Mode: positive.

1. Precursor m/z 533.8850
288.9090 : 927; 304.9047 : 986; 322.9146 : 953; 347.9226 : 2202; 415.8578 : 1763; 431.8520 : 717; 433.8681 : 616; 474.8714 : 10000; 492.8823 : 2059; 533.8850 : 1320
Likely inorganic or metal-containing ion. tR 1.2 min.

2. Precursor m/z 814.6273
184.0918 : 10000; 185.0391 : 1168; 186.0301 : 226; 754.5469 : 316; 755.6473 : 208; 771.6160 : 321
Best ion formula, uncertain: C46H89NO8P+. This scan alone may not settle the call. Much of the strong signal is not assigned to this ion. tR 21.2 min.

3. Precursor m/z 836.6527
361.2966 : 1335; 476.4230 : 10000 (C27H59NO3P+); 477.1573 : 237; 537.5356 : 204; 776.6837 : 437; 777.7165 : 589; 818.7758 : 1565; 819.7656 : 212
Ion formula C49H91NO7P+; adduct and structure open. This scan alone may not settle the call. tR 24.9 min.

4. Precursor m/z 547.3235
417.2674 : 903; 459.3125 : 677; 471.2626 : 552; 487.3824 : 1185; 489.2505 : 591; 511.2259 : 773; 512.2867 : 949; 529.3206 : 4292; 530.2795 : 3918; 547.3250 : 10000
Mass differences fit H2O + NH3 to 512.2867. No formula scored well. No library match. tR 5.5 min.

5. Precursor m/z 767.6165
127.1119 : 352 (C8H15O+); 463.3789 : 1584 (C29H51O4+); 464.3820 : 302; 465.3945 : 1771 (C29H53O4+); 466.3980 : 369; 485.3609 : 1466; 487.3762 : 1400; 601.5196 : 1035; 623.5020 : 942 (C39H68NaO4+); 767.6168 : 10000 (C47H84NaO6+ (precursor))
Best ion formula, uncertain: C47H84NaO6+. tR 25.5 min.

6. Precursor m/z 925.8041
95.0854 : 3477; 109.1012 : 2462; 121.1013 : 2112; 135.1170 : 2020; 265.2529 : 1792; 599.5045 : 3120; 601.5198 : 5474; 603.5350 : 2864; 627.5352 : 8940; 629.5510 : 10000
Best ion formula, uncertain: C59H106NO6+. tR 27.8 min.

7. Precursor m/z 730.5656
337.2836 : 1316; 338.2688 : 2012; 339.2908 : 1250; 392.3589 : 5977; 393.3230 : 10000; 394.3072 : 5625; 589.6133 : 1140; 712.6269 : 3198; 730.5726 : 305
Best ion formula, uncertain: C41H79NO7P+. The selected precursor is its M+2 isotope peak. tR 22.2 min.

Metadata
Organism: Homo sapiens
Mass spectrometer: LTQ Velos ETD
Method: LC-MS/MS lipidomics positive mode
Material: blood plasma
Clinical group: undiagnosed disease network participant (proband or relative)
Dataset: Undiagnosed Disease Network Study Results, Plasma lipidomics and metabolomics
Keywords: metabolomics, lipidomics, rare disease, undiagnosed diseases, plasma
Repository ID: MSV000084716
